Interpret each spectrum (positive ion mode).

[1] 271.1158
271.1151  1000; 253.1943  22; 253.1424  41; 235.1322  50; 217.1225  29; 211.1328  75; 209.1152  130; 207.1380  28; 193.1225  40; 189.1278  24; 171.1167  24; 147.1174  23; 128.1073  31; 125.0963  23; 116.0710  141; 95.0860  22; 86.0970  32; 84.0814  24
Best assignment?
By mass alone: 171.1167 C13H15+, 147.1174 C11H15+, 116.0710 C5H10NO2+, 95.0860 C7H11+, 86.0970 C5H12N+, 84.0814 C5H10N+. Elutes at 237 s.

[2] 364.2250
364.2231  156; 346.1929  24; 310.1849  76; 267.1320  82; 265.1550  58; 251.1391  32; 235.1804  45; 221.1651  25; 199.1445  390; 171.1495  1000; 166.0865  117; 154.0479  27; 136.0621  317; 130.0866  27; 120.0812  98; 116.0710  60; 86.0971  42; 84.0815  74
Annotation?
[M+H]+ of C19H29N3O4; probably Val-Val-Phe, CC(C)C(N)C(=O)NC(C(=O)NC(Cc1ccccc1)C(=O)O)C(C)C or a near isomer. Estimated probability 0.71. Elutes at 233 s.
Assigned peaks: 84.0815 C5H10N+; 86.0971 C5H12N+; 116.0710 C5H10NO2+; 120.0812 C8H10N+; 166.0865 C9H12NO2+; 171.1495 C9H19N2O+; 199.1445 C10H19N2O2+; 235.1804 C14H23N2O+; 265.1550 C14H21N2O3+; 364.2231 C19H30N3O4+ (precursor)
Chance of each structure for C19H29N3O4 [M+H]+: Val-Val-Phe, CC(C)C(N)C(=O)NC(C(=O)NC(Cc1ccccc1)C(=O)O)C(C)C 71%; other 29%

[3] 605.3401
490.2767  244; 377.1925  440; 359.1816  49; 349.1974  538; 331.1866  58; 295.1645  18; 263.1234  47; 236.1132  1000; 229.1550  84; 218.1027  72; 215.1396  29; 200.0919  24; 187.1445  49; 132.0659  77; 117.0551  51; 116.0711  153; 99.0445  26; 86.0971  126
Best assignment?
Likely formula C27H48N4O11 ([M+H]+, ion C27H49N4O11+). A better scan would help confirm this. Estimated probability 0.82. Elutes at 233 s.
Assigned peaks: 86.0971 C5H12N+; 116.0711 C5H10NO2+; 117.0551 C5H9O3+; 132.0659 C5H10NO3+; 187.1445 C9H19N2O2+; 218.1027 C9H16NO5+; 229.1550 C11H21N2O3+; 236.1132 C9H18NO6+; 263.1234 C10H19N2O6+; 331.1866 C15H27N2O6+; 349.1974 C15H29N2O7+; 359.1816 C16H27N2O7+; 377.1925 C16H29N2O8+; 490.2767 C22H40N3O9+

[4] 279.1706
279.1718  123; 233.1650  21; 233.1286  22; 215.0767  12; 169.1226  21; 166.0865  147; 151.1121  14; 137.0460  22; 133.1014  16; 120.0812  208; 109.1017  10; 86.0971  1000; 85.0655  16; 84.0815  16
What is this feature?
[M+H]+ of C15H22N2O3; probably H-Leu-Phe-OH, CC(C)CC(N)C(=O)NC(Cc1ccccc1)C(=O)O or a near isomer. Likely class: Carboxylic acids and derivatives. Estimated probability 0.74. Elutes at 228 s.
Assigned peaks: 86.0971 C5H12N+; 120.0812 C8H10N+; 166.0865 C9H12NO2+; 279.1718 C15H23N2O3+ (precursor)
Chance of each structure for C15H22N2O3 [M+H]+: H-Leu-Phe-OH, CC(C)CC(N)C(=O)NC(Cc1ccccc1)C(=O)O 27%; H-Ile-Phe, CCC(C)C(N)C(=O)NC(Cc1ccccc1)C(=O)O 6%; other 67%

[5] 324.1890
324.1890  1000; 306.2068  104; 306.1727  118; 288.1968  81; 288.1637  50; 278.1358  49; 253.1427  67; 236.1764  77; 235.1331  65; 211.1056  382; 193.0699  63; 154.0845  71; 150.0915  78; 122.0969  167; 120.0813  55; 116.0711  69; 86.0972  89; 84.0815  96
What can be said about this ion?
Ion formula probably C14H27N3NaO4+. This ion alone may not settle the call. Estimated probability 0.54. Elutes at 231 s.
Assigned peaks: 84.0815 C5H10N+; 86.0972 C5H12N+; 116.0711 C5H10NO2+; 120.0813 C8H10N+; 122.0969 C8H12N+; 150.0915 C9H12NO+; 154.0845 C6H13NNaO2+; 211.1056 C8H16N2NaO3+; 236.1764 C13H22N3O+; 278.1358 C13H21NNaO4+; 324.1890 C14H27N3NaO4+ (precursor)

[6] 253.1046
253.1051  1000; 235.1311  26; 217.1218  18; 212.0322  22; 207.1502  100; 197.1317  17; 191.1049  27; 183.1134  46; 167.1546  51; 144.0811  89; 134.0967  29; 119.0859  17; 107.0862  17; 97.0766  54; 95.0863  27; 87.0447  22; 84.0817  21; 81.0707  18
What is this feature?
By mass alone: 144.0811 C10H10N+, 134.0967 C9H12N+, 107.0862 C8H11+, 97.0766 C5H9N2+, 95.0863 C7H11+, 87.0447 C4H7O2+, 81.0707 C6H9+. Elutes at 238 s.

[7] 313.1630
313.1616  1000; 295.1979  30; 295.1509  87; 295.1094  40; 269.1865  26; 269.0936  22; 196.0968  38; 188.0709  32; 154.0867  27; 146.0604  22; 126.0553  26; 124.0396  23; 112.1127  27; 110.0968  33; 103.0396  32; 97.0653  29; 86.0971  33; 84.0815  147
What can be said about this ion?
By mass alone: 154.0867 C8H12NO2+, 126.0553 C6H8NO2+, 112.1127 C7H14N+, 110.0968 C7H12N+, 103.0396 C4H7O3+, 97.0653 C6H9O+, 86.0971 C5H12N+, 84.0815 C5H10N+. Elutes at 236 s.

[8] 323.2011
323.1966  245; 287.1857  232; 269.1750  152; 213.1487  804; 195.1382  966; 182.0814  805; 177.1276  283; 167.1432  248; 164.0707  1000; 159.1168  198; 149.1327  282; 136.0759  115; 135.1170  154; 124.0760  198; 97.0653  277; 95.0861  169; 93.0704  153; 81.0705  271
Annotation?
By mass alone: 159.1168 C12H15+, 149.1327 C11H17+, 135.1170 C10H15+, 97.0653 C6H9O+, 95.0861 C7H11+, 93.0704 C7H9+, 81.0705 C6H9+. Elutes at 235 s.

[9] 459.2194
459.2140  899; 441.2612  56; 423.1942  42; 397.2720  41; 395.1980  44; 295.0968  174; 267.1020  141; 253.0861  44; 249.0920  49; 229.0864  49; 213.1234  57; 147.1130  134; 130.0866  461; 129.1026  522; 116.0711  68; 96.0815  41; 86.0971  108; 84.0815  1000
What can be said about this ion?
By mass alone: 147.1130 C6H15N2O2+, 130.0866 C6H12NO2+, 129.1026 C6H13N2O+, 116.0711 C5H10NO2+, 86.0971 C5H12N+, 84.0815 C5H10N+. Formula candidates: C18H31N6O8+ (score 0.16, explains 82%). Elutes at 233 s.

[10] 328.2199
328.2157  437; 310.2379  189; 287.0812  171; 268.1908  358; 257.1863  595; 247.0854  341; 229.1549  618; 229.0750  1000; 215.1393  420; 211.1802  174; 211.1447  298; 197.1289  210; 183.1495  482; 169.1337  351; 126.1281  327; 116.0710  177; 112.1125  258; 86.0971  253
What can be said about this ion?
By mass alone: 126.1281 C8H16N+, 116.0710 C5H10NO2+, 112.1125 C7H14N+, 86.0971 C5H12N+. Elutes at 236 s.

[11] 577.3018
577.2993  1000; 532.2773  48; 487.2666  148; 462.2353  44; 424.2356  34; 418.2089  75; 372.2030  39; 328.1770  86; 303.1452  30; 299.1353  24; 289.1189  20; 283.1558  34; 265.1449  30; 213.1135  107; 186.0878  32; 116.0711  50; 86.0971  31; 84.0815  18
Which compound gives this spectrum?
By mass alone: 116.0711 C5H10NO2+, 86.0971 C5H12N+, 84.0815 C5H10N+. Elutes at 230 s.

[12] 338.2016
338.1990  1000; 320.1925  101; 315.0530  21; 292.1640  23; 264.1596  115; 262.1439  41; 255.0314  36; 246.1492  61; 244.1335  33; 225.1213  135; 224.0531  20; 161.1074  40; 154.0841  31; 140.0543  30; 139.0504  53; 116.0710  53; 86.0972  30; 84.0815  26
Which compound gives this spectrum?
Precursor loses H2O to 320.1925. By mass alone: 161.1074 C10H13N2+, 116.0710 C5H10NO2+, 86.0972 C5H12N+, 84.0815 C5H10N+. Elutes at 229 s.

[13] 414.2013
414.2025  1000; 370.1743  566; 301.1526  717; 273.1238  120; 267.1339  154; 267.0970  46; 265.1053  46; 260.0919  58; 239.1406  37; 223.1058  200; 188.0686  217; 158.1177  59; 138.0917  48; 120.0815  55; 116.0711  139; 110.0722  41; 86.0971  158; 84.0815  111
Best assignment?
By mass alone: 138.0917 C8H12NO+, 120.0815 C8H10N+, 116.0711 C5H10NO2+, 86.0971 C5H12N+, 84.0815 C5H10N+. Elutes at 232 s.

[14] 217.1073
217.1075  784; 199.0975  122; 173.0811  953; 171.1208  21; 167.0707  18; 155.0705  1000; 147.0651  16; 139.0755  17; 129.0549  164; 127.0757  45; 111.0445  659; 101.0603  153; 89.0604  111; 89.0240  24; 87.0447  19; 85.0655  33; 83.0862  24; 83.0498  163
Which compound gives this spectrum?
Tentatively Lactone G (AA-DEG), O=C1CCCCC(=O)OCCOCCO1 (C10H16O5, [M+H]+). Estimated probability 0.62. Elutes at 228 s.
Assigned peaks: 83.0498 C5H7O+; 89.0604 C4H9O2+; 101.0603 C5H9O2+; 111.0445 C6H7O2+; 127.0757 C7H11O2+; 129.0549 C6H9O3+; 155.0705 C8H11O3+; 173.0811 C8H13O4+; 199.0975 C10H15O4+; 217.1075 C10H17O5+ (precursor)
Chance of each structure for C10H16O5 [M+H]+: Lactone G (AA-DEG), O=C1CCCCC(=O)OCCOCCO1 62%; other 38%

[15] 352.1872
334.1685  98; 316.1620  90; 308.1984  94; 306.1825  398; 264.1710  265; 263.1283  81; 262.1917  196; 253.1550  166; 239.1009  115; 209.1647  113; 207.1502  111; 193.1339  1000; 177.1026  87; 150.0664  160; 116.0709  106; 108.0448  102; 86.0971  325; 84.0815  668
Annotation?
Precursor loses CH2O2 to 306.1825. Formula candidates: C17H26N3O5+ (score 0.86, explains 89%). Top candidate: [M+H]+ of C17H25N3O5. If C17H26N3O5+: fragment formulas: 308.1984 C16H26N3O3+, 306.1825 C16H24N3O3+, 264.1710 C14H22N3O2+, 263.1283 C15H19O4+, 262.1917 C15H24N3O+, 253.1550 C13H21N2O3+, 209.1647 C12H21N2O+, 207.1502 C12H19N2O+, 193.1339 C11H17N2O+, 177.1026 C10H13N2O+, 150.0664 C7H8N3O+, 116.0709 C5H10NO2+, 108.0448 C6H6NO+, 86.0971 C5H12N+, 84.0815 C5H10N+. Elutes at 230 s.

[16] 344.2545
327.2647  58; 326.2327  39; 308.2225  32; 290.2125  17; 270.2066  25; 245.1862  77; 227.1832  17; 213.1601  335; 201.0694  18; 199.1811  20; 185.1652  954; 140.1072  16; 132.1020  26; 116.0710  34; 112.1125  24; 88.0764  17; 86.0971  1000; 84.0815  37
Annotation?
[M+H]+ of C17H33N3O4; a weak lead is Val-Leu-Ile, CCC(C)C(NC(=O)C(CC(C)C)NC(=O)C(N)C(C)C)C(=O)O or something close to it. Estimated probability 0.51. Elutes at 229 s.
Assigned peaks: 86.0971 C5H12N+; 185.1652 C10H21N2O+; 213.1601 C11H21N2O2+; 245.1862 C12H25N2O3+

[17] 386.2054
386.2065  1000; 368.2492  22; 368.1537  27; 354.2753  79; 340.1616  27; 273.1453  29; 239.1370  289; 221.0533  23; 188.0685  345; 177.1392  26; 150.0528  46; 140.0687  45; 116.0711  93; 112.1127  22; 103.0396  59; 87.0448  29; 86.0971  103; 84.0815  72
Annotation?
[M+Na]+ of C19H29N3O4; a weak lead is Val-Val-Phe, CC(C)C(N)C(=O)NC(C(=O)NC(Cc1ccccc1)C(=O)O)C(C)C or something close to it. Likely class: Polypeptides. Estimated probability 0.51. Elutes at 232 s.
Assigned peaks: 84.0815 C5H10N+; 86.0971 C5H12N+; 87.0448 C4H7O2+; 103.0396 C4H7O3+; 112.1127 C7H14N+; 116.0711 C5H10NO2+; 140.0687 C5H11NNaO2+; 150.0528 C6H9NNaO2+; 177.1392 C11H17N2+; 188.0685 C9H11NNaO2+; 221.0533 C8H10N2NaO4+; 239.1370 C10H20N2NaO3+; 386.2065 C19H29N3NaO4+ (precursor)
Chance of each structure for C19H29N3O4 [M+Na]+: Val-Val-Phe, CC(C)C(N)C(=O)NC(C(=O)NC(Cc1ccccc1)C(=O)O)C(C)C 35%; other 65%

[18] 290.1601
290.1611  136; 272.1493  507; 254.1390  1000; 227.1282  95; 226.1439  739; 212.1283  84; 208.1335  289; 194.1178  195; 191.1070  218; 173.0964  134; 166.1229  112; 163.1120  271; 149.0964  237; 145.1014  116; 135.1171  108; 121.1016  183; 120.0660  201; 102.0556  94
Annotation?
Ion formula probably C13H24NO6+. The call may need more than this one scan. Estimated probability 0.77. Elutes at 232 s.
Assigned peaks: 102.0556 C4H8NO2+; 120.0660 C4H10NO3+; 121.1016 C9H13+; 135.1171 C10H15+; 145.1014 C11H13+; 149.0964 C10H13O+; 163.1120 C11H15O+; 166.1229 C10H16NO+; 173.0964 C12H13O+; 191.1070 C12H15O2+; 194.1178 C11H16NO2+; 208.1335 C12H18NO2+; 212.1283 C11H18NO3+; 226.1439 C12H20NO3+; 227.1282 C12H19O4+; 254.1390 C13H20NO4+; 272.1493 C13H22NO5+; 290.1611 C13H24NO6+ (precursor)

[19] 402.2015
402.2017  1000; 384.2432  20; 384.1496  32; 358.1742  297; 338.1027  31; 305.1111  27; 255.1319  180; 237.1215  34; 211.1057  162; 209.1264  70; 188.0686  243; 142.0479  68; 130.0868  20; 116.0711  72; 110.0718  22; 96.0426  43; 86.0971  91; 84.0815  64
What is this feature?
[M+Na]+ of C19H29N3O5; a weak lead is Ile-Thr-Phe, CCC(C)C(N)C(=O)NC(C(=O)NC(Cc1ccccc1)C(=O)O)C(C)O or something close to it. Likely class: Polypeptides. Estimated probability 0.52. Elutes at 237 s.
Assigned peaks: 84.0815 C5H10N+; 86.0971 C5H12N+; 96.0426 C3H7NNaO+; 110.0718 C5H8N3+; 116.0711 C5H10NO2+; 130.0868 C6H12NO2+; 142.0479 C4H9NNaO3+; 188.0686 C9H11NNaO2+; 209.1264 C9H18N2NaO2+; 211.1057 C8H16N2NaO3+; 237.1215 C10H18N2NaO3+; 255.1319 C10H20N2NaO4+; 305.1111 C13H18N2NaO5+; 358.1742 C17H25N3NaO4+; 402.2017 C19H29N3NaO5+ (precursor)

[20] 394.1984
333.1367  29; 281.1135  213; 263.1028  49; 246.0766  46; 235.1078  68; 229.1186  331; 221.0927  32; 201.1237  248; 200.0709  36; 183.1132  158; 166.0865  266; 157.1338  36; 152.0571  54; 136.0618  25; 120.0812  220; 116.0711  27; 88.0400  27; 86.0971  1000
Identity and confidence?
Likely formula C19H27N3O6 ([M+H]+, ion C19H28N3O6+). Estimated probability 0.99. Elutes at 238 s.
Assigned peaks: 86.0971 C5H12N+; 120.0812 C8H10N+; 166.0865 C9H12NO2+; 183.1132 C9H15N2O2+; 201.1237 C9H17N2O3+; 229.1186 C10H17N2O4+; 235.1078 C12H15N2O3+; 246.0766 C13H12NO4+; 263.1028 C13H15N2O4+; 281.1135 C13H17N2O5+
Chance of each structure for C19H27N3O6 [M+H]+: Ile-Asp-Phe, CCC(C)C(N)C(=O)NC(CC(=O)O)C(=O)NC(Cc1ccccc1)C(=O)O 30%; Leu-Asp-Phe, CC(C)CC(N)C(=O)NC(CC(=O)O)C(=O)NC(Cc1ccccc1)C(=O)O 12%; other 58%

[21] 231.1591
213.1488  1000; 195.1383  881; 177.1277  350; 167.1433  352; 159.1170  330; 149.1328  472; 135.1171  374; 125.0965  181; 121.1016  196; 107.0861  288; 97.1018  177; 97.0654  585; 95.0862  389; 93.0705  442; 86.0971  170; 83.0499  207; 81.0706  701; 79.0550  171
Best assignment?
Precursor loses H2O to 213.1488, 2 H2O to 195.1383, 3 H2O to 177.1277, CH2O2 + H2O to 167.1433. By mass alone: 125.0965 C8H13O+, 97.1018 C7H13+, 97.0654 C6H9O+, 95.0862 C7H11+, 86.0971 C5H12N+, 83.0499 C5H7O+, 81.0706 C6H9+. Elutes at 229 s.

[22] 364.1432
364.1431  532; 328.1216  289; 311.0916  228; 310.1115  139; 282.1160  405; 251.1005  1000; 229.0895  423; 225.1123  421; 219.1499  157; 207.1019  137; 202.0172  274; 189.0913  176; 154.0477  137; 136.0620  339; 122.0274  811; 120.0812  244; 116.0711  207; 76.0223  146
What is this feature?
Likely formula C15H25NO7S ([M+H]+, ion C15H26NO7S+). A better scan would help confirm this. Estimated probability 0.88. Elutes at 238 s.
Assigned peaks: 76.0223 C2H6NS+; 116.0711 C5H10NO2+; 120.0812 C8H10N+; 122.0274 C3H8NO2S+; 189.0913 C12H13O2+; 202.0172 C7H8NO4S+; 207.1019 C12H15O3+; 225.1123 C12H17O4+; 229.0895 C11H17O3S+; 282.1160 C14H20NO3S+; 310.1115 C15H20NO4S+; 328.1216 C15H22NO5S+; 364.1431 C15H26NO7S+ (precursor)

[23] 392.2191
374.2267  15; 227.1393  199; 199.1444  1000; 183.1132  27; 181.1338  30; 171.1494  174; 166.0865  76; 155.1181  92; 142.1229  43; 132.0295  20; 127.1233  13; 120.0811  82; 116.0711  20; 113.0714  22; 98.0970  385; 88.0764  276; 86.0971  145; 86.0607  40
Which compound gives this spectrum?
Ion formula probably C20H30N3O5+. Estimated probability 0.62. Elutes at 231 s.
Assigned peaks: 86.0607 C4H8NO+; 86.0971 C5H12N+; 88.0764 C4H10NO+; 98.0970 C6H12N+; 120.0811 C8H10N+; 142.1229 C8H16NO+; 155.1181 C8H15N2O+; 166.0865 C9H12NO2+; 171.1494 C9H19N2O+; 199.1444 C10H19N2O2+; 227.1393 C11H19N2O3+

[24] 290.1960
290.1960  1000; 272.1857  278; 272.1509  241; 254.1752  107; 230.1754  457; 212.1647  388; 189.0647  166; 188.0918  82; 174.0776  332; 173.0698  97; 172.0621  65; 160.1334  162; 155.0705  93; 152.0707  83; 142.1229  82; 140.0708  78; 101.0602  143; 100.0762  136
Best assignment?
Likely formula C14H27NO5 ([M+H]+, ion C14H28NO5+). Estimated probability 0.89. Elutes at 226 s.
Assigned peaks: 100.0762 C5H10NO+; 101.0602 C5H9O2+; 140.0708 C7H10NO2+; 142.1229 C8H16NO+; 152.0707 C8H10NO2+; 155.0705 C8H11O3+; 160.1334 C8H18NO2+; 188.0918 C8H14NO4+; 212.1647 C12H22NO2+; 230.1754 C12H24NO3+; 254.1752 C14H24NO3+; 272.1857 C14H26NO4+; 290.1960 C14H28NO5+ (precursor)

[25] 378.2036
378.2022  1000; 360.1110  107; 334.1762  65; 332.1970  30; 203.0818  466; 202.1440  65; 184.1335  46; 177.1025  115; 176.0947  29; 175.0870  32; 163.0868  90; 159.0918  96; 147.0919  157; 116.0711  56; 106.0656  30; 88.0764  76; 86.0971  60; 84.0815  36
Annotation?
Ion formula probably C19H28N3O5+. The call may need more than this one scan. Estimated probability 0.54. Elutes at 229 s.
Assigned peaks: 84.0815 C5H10N+; 86.0971 C5H12N+; 88.0764 C4H10NO+; 106.0656 C7H8N+; 116.0711 C5H10NO2+; 147.0919 C9H11N2+; 159.0918 C10H11N2+; 163.0868 C9H11N2O+; 175.0870 C10H11N2O+; 177.1025 C10H13N2O+; 184.1335 C10H18NO2+; 202.1440 C10H20NO3+; 203.0818 C11H11N2O2+; 332.1970 C18H26N3O3+; 334.1762 C17H24N3O4+; 378.2022 C19H28N3O5+ (precursor)
Chance of each structure for C19H27N3O5 [M+H]+: Tyr-Pro-Val, CC(C)C(NC(=O)C1CCCN1C(=O)C(N)Cc1ccc(O)cc1)C(=O)O 33%; other 67%

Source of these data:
Organism or sample type: Mus musculus
Mass spectrometer: Q Exactive
Preparation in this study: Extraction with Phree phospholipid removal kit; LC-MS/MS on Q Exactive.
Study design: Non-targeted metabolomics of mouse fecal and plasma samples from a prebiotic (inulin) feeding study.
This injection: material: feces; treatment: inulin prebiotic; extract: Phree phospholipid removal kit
Project: Plasma and Fecal Samples
MassIVE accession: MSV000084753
